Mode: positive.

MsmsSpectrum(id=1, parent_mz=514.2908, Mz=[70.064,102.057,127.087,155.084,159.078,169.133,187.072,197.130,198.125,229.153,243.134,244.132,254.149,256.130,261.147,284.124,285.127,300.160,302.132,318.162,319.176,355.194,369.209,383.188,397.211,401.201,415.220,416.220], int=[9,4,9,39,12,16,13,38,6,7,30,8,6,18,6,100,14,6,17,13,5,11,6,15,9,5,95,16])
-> Ion C23H40N5O8+, likely [M+H]+ of C23H39N5O8; structure open. A better scan would help confirm this. It comes off at 2.3 min.
Peaks:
- 70.064 = C4H8N+
- 127.087 = C6H11N2O+
- 155.084 = C12H11+
- 169.133 = C9H17N2O+
- 187.072 = C7H11N2O4+
- 197.130 = C10H17N2O2+
- 229.153 = C11H21N2O3+
- 243.134 = C11H19N2O4+
- 254.149 = C12H20N3O3+
- 256.130 = C11H18N3O4+
- 284.124 = C12H18N3O5+
- 318.162 = C8H24N5O8+
- 383.188 = C17H27N4O6+
- 397.211 = C18H29N4O6+
- 401.201 = C17H29N4O7+
- 415.220 = C18H31N4O7+
- 416.220 = C22H30N3O5+

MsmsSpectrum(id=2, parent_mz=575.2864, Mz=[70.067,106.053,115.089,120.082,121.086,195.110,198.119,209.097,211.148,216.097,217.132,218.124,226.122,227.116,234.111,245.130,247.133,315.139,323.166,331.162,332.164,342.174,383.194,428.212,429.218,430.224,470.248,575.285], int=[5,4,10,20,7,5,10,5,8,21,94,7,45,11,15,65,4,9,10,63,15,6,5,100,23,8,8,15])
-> Likely NC(=O)CCC(NC(=O)C1CCCN1C(=O)C1CCCN1C(=O)C(N)Cc1ccccc1)C(=O)NC(CO)C(=O)O or a close isomer (C27H38N6O8, [M+H]+). Class: Polypeptides. It comes off at 2.3 min.
Structure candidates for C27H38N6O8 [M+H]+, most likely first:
- NC(=O)CCC(NC(=O)C1CCCN1C(=O)C1CCCN1C(=O)C(N)Cc1ccccc1)C(=O)NC(CO)C(=O)O (0.74)
- not listed (0.26)
Peaks:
- 70.067 = C4H8N+
- 120.082 = C8H10N+
- 211.148 = C16H19+
- 216.097 = C8H14N3O4+
- 218.124 = C7H16N5O3+
- 226.122 = C15H16NO+
- 470.248 = C22H36N3O8+
- 575.285 = precursor

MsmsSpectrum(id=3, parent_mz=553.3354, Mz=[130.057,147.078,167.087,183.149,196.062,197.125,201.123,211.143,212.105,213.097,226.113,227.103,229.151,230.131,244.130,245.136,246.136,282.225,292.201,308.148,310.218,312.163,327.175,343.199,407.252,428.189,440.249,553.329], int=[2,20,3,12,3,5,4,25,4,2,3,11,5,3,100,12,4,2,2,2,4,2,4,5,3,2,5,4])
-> [M+H]+ of C26H44N6O7; a weak lead is CC(C)CC(N)C(=O)N1CCCC1C(=O)NC(C(=O)N1CCCC1C(=O)NC(CCC(N)=O)C(=O)O)C(C)C or something close to it. It comes off at 2.2 min.
Structure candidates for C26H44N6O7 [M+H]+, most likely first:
- CC(C)CC(N)C(=O)N1CCCC1C(=O)NC(C(=O)N1CCCC1C(=O)NC(CCC(N)=O)C(=O)O)C(C)C (0.52)
- CCC(C)C(N)C(=O)N1CCCC1C(=O)NC(C(=O)N1CCCC1C(=O)NC(CCC(N)=O)C(=O)O)C(C)C (in silico) (0.07)
- not listed (0.41)
Peaks:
- 183.149 = C10H19N2O+
- 197.125 = C5H17N4O4+
- 201.123 = C9H17N2O3+
- 211.143 = C11H19N2O2+
- 244.130 = C10H18N3O4+
- 310.218 = C21H28NO+
- 440.249 = C20H34N5O6+
- 553.329 = precursor

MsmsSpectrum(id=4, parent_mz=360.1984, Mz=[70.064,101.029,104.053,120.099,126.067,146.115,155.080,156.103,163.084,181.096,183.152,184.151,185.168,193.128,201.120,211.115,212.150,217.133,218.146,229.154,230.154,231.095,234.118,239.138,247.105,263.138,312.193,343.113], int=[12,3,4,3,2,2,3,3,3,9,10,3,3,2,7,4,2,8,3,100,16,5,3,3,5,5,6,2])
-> Best ion formula, uncertain: C16H30N3O4S+. A better scan would help confirm this. It comes off at 2.3 min.
Structure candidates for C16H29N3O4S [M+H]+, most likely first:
- Met-Pro-Ile, CCC(C)C(NC(=O)C1CCCN1C(=O)C(N)CCSC)C(=O)O (0.21)
- Met-Pro-Leu, CSCCC(N)C(=O)N1CCCC1C(=O)NC(CC(C)C)C(=O)O (0.04)
- CSCCC(N)C(=O)N1CCC(C(=O)NC(C(=O)O)C(C)C)CC1 (0.03)
- not listed (0.72)
Peaks:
- 70.064 = C4H8N+
- 181.096 = C9H13N2O2+
- 211.115 = C12H19OS+
- 217.133 = C13H17N2O+
- 229.154 = C11H21N2O3+
- 231.095 = C13H15N2S+
- 263.138 = C14H19N2O3+
- 312.193 = C15H26N3O4+

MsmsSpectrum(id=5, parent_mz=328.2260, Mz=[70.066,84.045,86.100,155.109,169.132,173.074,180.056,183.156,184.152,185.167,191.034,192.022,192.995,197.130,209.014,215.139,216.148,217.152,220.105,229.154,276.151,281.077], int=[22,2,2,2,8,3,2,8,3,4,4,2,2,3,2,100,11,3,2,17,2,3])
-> [M+H]+ of C16H29N3O4; a weak lead is CCC(C)C(NC(=O)C1CCCN1C(=O)C(N)C(C)C)C(=O)O or something close to it. It comes off at 2.3 min.
Structure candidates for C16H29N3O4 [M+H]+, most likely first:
- Ile-Pro-Val, CCC(C)C(N)C(=O)N1CCCC1C(=O)NC(C(=O)O)C(C)C (0.29)
- Leu-Pro-Val, CC(C)CC(N)C(=O)N1CCCC1C(=O)NC(C(=O)O)C(C)C (0.10)
- CCC(C)C(NC(=O)C1CCCN1C(=O)C(N)C(C)C)C(=O)O (0.03)
- not listed (0.58)
Peaks:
- 70.066 = C4H8N+
- 169.132 = C9H17N2O+
- 185.167 = C10H21N2O+
- 215.139 = C10H19N2O3+
- 216.148 = C13H18N3+
- 229.154 = C11H21N2O3+

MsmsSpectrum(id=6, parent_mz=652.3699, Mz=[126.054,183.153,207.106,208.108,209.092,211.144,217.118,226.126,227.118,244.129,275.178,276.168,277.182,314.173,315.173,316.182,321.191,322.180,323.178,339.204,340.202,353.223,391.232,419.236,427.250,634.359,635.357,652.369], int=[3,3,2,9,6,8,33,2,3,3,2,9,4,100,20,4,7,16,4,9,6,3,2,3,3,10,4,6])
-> Ion C30H50N7O9+, likely [M+H]+ of C30H49N7O9; structure open. It comes off at 2.2 min.
Structure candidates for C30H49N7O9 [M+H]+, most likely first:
- CC(C)CC(NC(=O)C1CCCN1C(=O)C(N)CCC(N)=O)C(=O)N1CCCC1C(=O)N1CCCC1C(=O)NC(C(=O)O)C(C)O (in silico) (0.13)
- not listed (0.87)
Peaks:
- 208.108 = C10H14N3O2+
- 209.092 = C10H13N2O3+
- 211.144 = C11H19N2O2+
- 277.182 = C17H25O3+
- 634.359 = C30H48N7O8+
- 652.369 = precursor

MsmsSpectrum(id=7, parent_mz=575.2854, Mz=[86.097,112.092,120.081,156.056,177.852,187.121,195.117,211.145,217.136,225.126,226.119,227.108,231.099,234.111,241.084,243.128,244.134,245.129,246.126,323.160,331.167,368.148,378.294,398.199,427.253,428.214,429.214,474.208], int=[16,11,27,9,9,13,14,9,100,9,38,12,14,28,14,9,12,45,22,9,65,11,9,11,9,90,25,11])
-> [M+H]+ of C27H38N6O8; a weak lead is NC(=O)CCC(NC(=O)C1CCCN1C(=O)C1CCCN1C(=O)C(N)Cc1ccccc1)C(=O)NC(CO)C(=O)O or something close to it. A better scan would help confirm this. It comes off at 2.2 min.
Structure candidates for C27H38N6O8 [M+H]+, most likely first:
- NC(=O)CCC(NC(=O)C1CCCN1C(=O)C1CCCN1C(=O)C(N)Cc1ccccc1)C(=O)NC(CO)C(=O)O (0.65)
- not listed (0.35)
Peaks:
- 86.097 = C5H12N+
- 120.081 = C8H10N+
- 156.056 = C9H6N3+
- 187.121 = C12H15N2+
- 195.117 = C15H15+
- 211.145 = C11H19N2O2+
- 217.136 = C13H17N2O+
- 225.126 = C16H17O+
- 226.119 = C10H16N3O3+
- 243.128 = C6H19N4O6+
- 244.134 = C15H18NO2+
- 245.129 = C14H17N2O2+
- 378.294 = C25H36N3+

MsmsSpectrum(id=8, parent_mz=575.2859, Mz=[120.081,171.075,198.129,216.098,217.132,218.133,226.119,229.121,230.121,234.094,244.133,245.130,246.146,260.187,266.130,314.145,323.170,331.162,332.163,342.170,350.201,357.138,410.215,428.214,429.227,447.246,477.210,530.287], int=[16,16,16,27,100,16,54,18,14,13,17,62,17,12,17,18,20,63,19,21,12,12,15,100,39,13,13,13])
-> [M+H]+ of C27H38N6O8; a weak lead is NC(=O)CCC(NC(=O)C1CCCN1C(=O)C1CCCN1C(=O)C(N)Cc1ccccc1)C(=O)NC(CO)C(=O)O or something close to it. A better scan would help confirm this. It comes off at 2.2 min.
Structure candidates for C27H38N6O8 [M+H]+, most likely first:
- NC(=O)CCC(NC(=O)C1CCCN1C(=O)C1CCCN1C(=O)C(N)Cc1ccccc1)C(=O)NC(CO)C(=O)O (0.60)
- not listed (0.40)
Peaks:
- 120.081 = C8H10N+
- 171.075 = C7H11N2O3+
- 198.129 = C14H16N+
- 216.098 = C8H14N3O4+
- 226.119 = C10H16N3O3+
- 234.094 = C9H16NO6+
- 244.133 = C15H18NO2+
- 266.130 = C16H16N3O+
- 314.145 = C12H20N5O5+
- 342.170 = C20H24NO4+
- 357.138 = C14H21N4O7+

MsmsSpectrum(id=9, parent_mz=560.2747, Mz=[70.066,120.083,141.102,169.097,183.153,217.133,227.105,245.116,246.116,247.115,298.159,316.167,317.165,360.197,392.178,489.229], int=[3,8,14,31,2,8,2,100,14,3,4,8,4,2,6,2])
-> Likely CC(N)C(=O)N1CCCC1C(=O)NC(Cc1ccccc1)C(=O)N1CCCC1C(=O)NC(CCC(=O)O)C(=O)O or a close isomer (C27H37N5O8, [M+H]+). Class: Polypeptides. It comes off at 2.4 min.
Structure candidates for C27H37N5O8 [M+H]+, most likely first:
- CC(N)C(=O)N1CCCC1C(=O)NC(Cc1ccccc1)C(=O)N1CCCC1C(=O)NC(CCC(=O)O)C(=O)O (0.77)
- not listed (0.23)
Peaks:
- 120.083 = C8H10N+
- 141.102 = C7H13N2O+
- 169.097 = C8H13N2O2+
- 217.133 = C13H17N2O+

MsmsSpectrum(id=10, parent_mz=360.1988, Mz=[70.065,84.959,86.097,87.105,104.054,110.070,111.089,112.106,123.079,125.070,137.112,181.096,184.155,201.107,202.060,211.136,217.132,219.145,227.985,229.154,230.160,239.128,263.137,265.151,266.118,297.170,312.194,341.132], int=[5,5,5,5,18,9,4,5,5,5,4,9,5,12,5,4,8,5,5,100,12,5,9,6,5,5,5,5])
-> Best ion formula, uncertain: C16H30N3O4S+. A better scan would help confirm this. It comes off at 2.3 min.
Structure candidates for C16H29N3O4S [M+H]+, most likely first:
- Met-Pro-Ile, CCC(C)C(NC(=O)C1CCCN1C(=O)C(N)CCSC)C(=O)O (0.24)
- Met-Pro-Leu, CSCCC(N)C(=O)N1CCCC1C(=O)NC(CC(C)C)C(=O)O (0.06)
- CSCCC(N)C(=O)N1CCC(C(=O)NC(C(=O)O)C(C)C)CC1 (0.03)
- not listed (0.67)
Peaks:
- 70.065 = C4H8N+
- 86.097 = C5H12N+
- 104.054 = C4H10NS+
- 110.070 = C5H8N3+
- 125.070 = C6H9N2O+
- 181.096 = C9H13N2O2+
- 201.107 = C9H17N2OS+
- 217.132 = C13H17N2O+
- 229.154 = C11H21N2O3+
- 239.128 = C13H19O4+
- 263.137 = C14H19N2O3+
- 266.118 = C9H20N3O4S+

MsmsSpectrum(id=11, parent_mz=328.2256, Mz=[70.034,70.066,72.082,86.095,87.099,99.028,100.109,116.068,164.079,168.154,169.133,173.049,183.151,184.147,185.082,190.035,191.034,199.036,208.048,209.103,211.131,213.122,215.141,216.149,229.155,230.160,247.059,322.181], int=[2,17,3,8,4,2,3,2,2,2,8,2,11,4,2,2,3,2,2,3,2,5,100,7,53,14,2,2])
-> Best ion formula, uncertain: C16H30N3O4+. A better scan would help confirm this. It comes off at 2.2 min.
Structure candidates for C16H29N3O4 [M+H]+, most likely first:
- Ile-Pro-Val, CCC(C)C(N)C(=O)N1CCCC1C(=O)NC(C(=O)O)C(C)C (0.19)
- CCC(C)C(NC(=O)C1CCCN1C(=O)C(N)C(C)C)C(=O)O (0.06)
- Diprotin B, CC(C)CC(NC(=O)C1CCCN1C(=O)C(N)C(C)C)C(=O)O (0.04)
- Leu-Pro-Val, CC(C)CC(N)C(=O)N1CCCC1C(=O)NC(C(=O)O)C(C)C (0.03)
- not listed (0.68)
Peaks:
- 70.066 = C4H8N+
- 86.095 = C5H12N+
- 169.133 = C9H17N2O+
- 183.151 = C10H19N2O+
- 213.122 = C10H17N2O3+
- 216.149 = C13H18N3+
- 229.155 = C11H21N2O3+

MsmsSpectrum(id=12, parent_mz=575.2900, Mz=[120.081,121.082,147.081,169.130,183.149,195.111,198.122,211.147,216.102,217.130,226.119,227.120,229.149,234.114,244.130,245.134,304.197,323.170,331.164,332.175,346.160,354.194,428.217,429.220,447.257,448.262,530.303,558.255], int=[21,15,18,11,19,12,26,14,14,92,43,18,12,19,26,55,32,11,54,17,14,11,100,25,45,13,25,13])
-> Best ion formula, uncertain: C27H39N6O8+. A better scan would help confirm this. It comes off at 2.3 min.
Structure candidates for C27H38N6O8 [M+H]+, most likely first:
- NC(=O)CCC(NC(=O)C1CCCN1C(=O)C1CCCN1C(=O)C(N)Cc1ccccc1)C(=O)NC(CO)C(=O)O (0.48)
- not listed (0.52)
Peaks:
- 120.081 = C8H10N+
- 147.081 = C10H11O+
- 183.149 = C10H19N2O+
- 211.147 = C16H19+
- 216.102 = C13H14NO2+
- 217.130 = C8H17N4O3+
- 226.119 = C10H16N3O3+
- 234.114 = C13H16NO3+
- 244.130 = C10H18N3O4+
- 304.197 = C12H26N5O4+
- 346.160 = C14H24N3O7+
- 558.255 = C27H36N5O8+

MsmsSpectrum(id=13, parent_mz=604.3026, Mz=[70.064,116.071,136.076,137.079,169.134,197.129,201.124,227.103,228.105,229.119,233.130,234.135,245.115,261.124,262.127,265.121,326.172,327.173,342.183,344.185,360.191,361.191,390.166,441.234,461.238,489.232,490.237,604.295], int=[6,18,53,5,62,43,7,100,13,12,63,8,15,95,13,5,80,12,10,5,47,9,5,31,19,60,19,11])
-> Likely beta-casochemotide-1, CC(C)C(NC(=O)C1CCCN1C(=O)C(N)Cc1ccc(O)cc1)C(=O)NC(CCC(=O)O)C(=O)N1CCCC1C(=O)O or a close isomer (C29H41N5O9, [M+H]+). Class: Polypeptides. It comes off at 2.3 min.
Structure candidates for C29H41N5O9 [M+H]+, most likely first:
- beta-casochemotide-1, CC(C)C(NC(=O)C1CCCN1C(=O)C(N)Cc1ccc(O)cc1)C(=O)NC(CCC(=O)O)C(=O)N1CCCC1C(=O)O (0.74)
- not listed (0.26)
Peaks:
- 70.064 = C4H8N+
- 116.071 = C5H10NO2+
- 136.076 = C8H10NO+
- 169.134 = C9H17N2O+
- 197.129 = C10H17N2O2+
- 201.124 = C9H17N2O3+
- 227.103 = C10H15N2O4+
- 229.119 = C10H17N2O4+
- 233.130 = C13H17N2O2+
- 489.232 = C24H33N4O7+
- 604.295 = precursor

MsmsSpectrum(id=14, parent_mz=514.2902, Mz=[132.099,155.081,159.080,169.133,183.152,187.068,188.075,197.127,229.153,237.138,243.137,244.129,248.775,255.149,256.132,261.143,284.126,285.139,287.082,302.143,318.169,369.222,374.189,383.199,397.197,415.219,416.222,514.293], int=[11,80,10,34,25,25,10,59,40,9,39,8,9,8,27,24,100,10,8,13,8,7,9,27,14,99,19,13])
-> Ion C23H40N5O8+, likely [M+H]+ of C23H39N5O8; structure open. A better scan would help confirm this. It comes off at 2.3 min.
Peaks:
- 155.081 = C7H11N2O2+
- 159.080 = C11H11O+
- 169.133 = C9H17N2O+
- 197.127 = C10H17N2O2+
- 229.153 = C11H21N2O3+
- 237.138 = C16H17N2+
- 243.137 = C16H19O2+
- 244.129 = C10H18N3O4+
- 255.149 = C16H19N2O+
- 261.143 = C11H21N2O5+
- 284.126 = C12H18N3O5+
- 285.139 = C8H21N4O7+
- 369.222 = C15H33N2O8+
- 374.189 = C16H28N3O7+
- 383.199 = C22H27N2O4+
- 397.197 = C19H29N2O7+
- 415.219 = C18H31N4O7+
- 514.293 = precursor

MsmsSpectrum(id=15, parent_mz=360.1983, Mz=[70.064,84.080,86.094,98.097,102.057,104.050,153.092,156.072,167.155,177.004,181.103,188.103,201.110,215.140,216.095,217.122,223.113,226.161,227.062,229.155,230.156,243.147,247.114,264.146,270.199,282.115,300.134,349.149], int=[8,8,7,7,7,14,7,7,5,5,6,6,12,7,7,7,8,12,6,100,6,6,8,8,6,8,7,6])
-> Ion C16H30N3O4S+, likely [M+H]+ of C16H29N3O4S; structure open. A better scan would help confirm this. It comes off at 2.3 min.
Structure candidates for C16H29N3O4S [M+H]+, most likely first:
- Met-Pro-Leu, CSCCC(N)C(=O)N1CCCC1C(=O)NC(CC(C)C)C(=O)O (0.14)
- Met-Pro-Ile, CCC(C)C(NC(=O)C1CCCN1C(=O)C(N)CCSC)C(=O)O (0.12)
- not listed (0.74)
Peaks:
- 70.064 = C4H8N+
- 84.080 = C5H10N+
- 98.097 = C6H12N+
- 104.050 = C7H6N+
- 153.092 = C9H13O2+
- 167.155 = C10H19N2+
- 188.103 = C7H14N3O3+
- 217.122 = C14H17O2+
- 226.161 = C13H24NS+
- 229.155 = C11H21N2O3+
- 243.147 = C15H19N2O+
- 247.114 = C15H19OS+
- 270.199 = C14H28N3S+
- 282.115 = C14H20NO3S+

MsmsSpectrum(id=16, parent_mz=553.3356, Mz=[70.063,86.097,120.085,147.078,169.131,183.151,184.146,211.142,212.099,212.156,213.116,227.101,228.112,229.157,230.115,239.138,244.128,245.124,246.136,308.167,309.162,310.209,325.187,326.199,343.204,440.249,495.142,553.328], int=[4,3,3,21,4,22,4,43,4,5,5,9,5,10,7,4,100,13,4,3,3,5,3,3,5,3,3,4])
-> [M+H]+ of C26H44N6O7; a weak lead is CC(C)CC(N)C(=O)N1CCCC1C(=O)NC(C(=O)N1CCCC1C(=O)NC(CCC(N)=O)C(=O)O)C(C)C or something close to it. It comes off at 2.3 min.
Structure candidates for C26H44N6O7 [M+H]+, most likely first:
- CC(C)CC(N)C(=O)N1CCCC1C(=O)NC(C(=O)N1CCCC1C(=O)NC(CCC(N)=O)C(=O)O)C(C)C (0.43)
- CCC(C)C(N)C(=O)N1CCCC1C(=O)NC(C(=O)N1CCCC1C(=O)NC(CCC(N)=O)C(=O)O)C(C)C (in silico) (0.07)
- not listed (0.50)
Peaks:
- 147.078 = C5H11N2O3+
- 183.151 = C10H19N2O+
- 239.138 = C12H19N2O3+
- 244.128 = C10H18N3O4+
- 245.124 = C9H17N4O4+
- 553.328 = precursor

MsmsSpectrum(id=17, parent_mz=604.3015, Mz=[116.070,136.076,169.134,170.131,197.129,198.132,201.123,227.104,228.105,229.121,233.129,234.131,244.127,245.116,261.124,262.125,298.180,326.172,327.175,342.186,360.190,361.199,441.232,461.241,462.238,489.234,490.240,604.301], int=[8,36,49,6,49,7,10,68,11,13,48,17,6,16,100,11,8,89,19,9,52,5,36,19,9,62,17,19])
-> Likely beta-casochemotide-1, CC(C)C(NC(=O)C1CCCN1C(=O)C(N)Cc1ccc(O)cc1)C(=O)NC(CCC(=O)O)C(=O)N1CCCC1C(=O)O or a close isomer (C29H41N5O9, [M+H]+). Class: Polypeptides. It comes off at 2.3 min.
Structure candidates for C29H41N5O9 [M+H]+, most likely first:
- beta-casochemotide-1, CC(C)C(NC(=O)C1CCCN1C(=O)C(N)Cc1ccc(O)cc1)C(=O)NC(CCC(=O)O)C(=O)N1CCCC1C(=O)O (0.74)
- not listed (0.26)
Peaks:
- 116.070 = C5H10NO2+
- 136.076 = C8H10NO+
- 169.134 = C9H17N2O+
- 197.129 = C10H17N2O2+
- 201.123 = C9H17N2O3+
- 227.104 = C10H15N2O4+
- 229.121 = C15H17O2+
- 233.129 = C13H17N2O2+
- 262.125 = C18H16NO+
- 298.180 = C19H24NO2+
- 342.186 = C12H28N3O8+
- 489.234 = C24H33N4O7+
- 604.301 = precursor

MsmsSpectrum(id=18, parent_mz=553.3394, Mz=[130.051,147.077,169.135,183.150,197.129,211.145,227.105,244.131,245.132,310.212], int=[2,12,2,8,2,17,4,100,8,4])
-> [M+H]+ of C26H44N6O7; a weak lead is CC(C)CC(N)C(=O)N1CCCC1C(=O)NC(C(=O)N1CCCC1C(=O)NC(CCC(N)=O)C(=O)O)C(C)C or something close to it. It comes off at 2.3 min.
Structure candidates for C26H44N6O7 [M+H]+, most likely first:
- CC(C)CC(N)C(=O)N1CCCC1C(=O)NC(C(=O)N1CCCC1C(=O)NC(CCC(N)=O)C(=O)O)C(C)C (0.54)
- CCC(C)C(N)C(=O)N1CCCC1C(=O)NC(C(=O)N1CCCC1C(=O)NC(CCC(N)=O)C(=O)O)C(C)C (in silico) (0.07)
- not listed (0.39)
Peaks:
- 147.077 = C5H11N2O3+
- 183.150 = C10H19N2O+
- 211.145 = C11H19N2O2+
- 310.212 = C16H28N3O3+

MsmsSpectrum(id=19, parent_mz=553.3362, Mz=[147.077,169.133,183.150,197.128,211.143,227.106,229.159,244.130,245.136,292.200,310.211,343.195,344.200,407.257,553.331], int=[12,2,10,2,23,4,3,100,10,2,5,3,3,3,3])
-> [M+H]+ of C26H44N6O7; a weak lead is CC(C)CC(N)C(=O)N1CCCC1C(=O)NC(C(=O)N1CCCC1C(=O)NC(CCC(N)=O)C(=O)O)C(C)C or something close to it. It comes off at 2.2 min.
Structure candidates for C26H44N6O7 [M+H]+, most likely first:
- CC(C)CC(N)C(=O)N1CCCC1C(=O)NC(C(=O)N1CCCC1C(=O)NC(CCC(N)=O)C(=O)O)C(C)C (0.53)
- CCC(C)C(N)C(=O)N1CCCC1C(=O)NC(C(=O)N1CCCC1C(=O)NC(CCC(N)=O)C(=O)O)C(C)C (in silico) (0.07)
- not listed (0.40)
Peaks:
- 147.077 = C5H11N2O3+
- 183.150 = C10H19N2O+
- 211.143 = C11H19N2O2+
- 244.130 = C10H18N3O4+
- 553.331 = precursor

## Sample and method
Sample origin: Pseudomonas aeruginosa
Instrument: microTOF LC
This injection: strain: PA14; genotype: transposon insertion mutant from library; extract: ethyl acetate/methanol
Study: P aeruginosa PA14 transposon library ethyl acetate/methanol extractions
Tags: proteomics
